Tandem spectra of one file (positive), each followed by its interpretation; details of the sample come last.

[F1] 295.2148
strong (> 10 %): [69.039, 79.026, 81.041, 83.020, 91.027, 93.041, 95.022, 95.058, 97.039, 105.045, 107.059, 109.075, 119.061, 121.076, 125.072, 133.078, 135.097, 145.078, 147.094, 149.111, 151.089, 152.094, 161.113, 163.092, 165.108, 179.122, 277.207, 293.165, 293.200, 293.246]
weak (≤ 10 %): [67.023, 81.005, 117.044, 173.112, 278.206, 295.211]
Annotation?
Low-mass fragments fit 121.076 C7H9N2+, 119.061 C7H7N2+, 105.045 C6H5N2+. No confident formula. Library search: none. Elutes at 5.7 min.

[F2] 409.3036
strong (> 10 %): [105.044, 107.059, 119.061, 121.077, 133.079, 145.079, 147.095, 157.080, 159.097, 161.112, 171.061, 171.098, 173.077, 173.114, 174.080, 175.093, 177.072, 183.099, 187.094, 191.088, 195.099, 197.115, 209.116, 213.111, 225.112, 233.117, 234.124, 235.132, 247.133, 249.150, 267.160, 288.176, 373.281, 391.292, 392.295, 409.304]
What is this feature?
Mass differences fit H2O to 391.292, 2 H2O to 373.281. Low-mass fragments fit 119.061 C7H7N2+, 105.044 C6H5N2+. No confident formula. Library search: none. Elutes at 5.7 min.

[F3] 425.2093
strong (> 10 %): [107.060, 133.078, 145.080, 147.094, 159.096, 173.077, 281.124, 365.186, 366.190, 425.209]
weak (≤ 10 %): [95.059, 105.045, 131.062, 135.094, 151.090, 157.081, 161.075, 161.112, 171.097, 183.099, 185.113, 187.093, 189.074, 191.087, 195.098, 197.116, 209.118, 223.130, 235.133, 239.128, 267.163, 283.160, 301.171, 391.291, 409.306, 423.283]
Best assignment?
Mass differences fit C2H4O2 to 365.186. Low-mass fragments fit 107.060 C6H7N2+, 105.045 C6H5N2+. No confident formula. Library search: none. Elutes at 5.7 min.

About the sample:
Organism: Polyporus leptocephalus
Mass spectrometer: impact HD
Material: mushroom fruiting body tissue
Extract: methanol
Setting: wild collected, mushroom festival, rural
Project: Mount Pisgah Mushrooms 2019 Samples
Keywords: Mushrooms, Mount Pisgah
MassIVE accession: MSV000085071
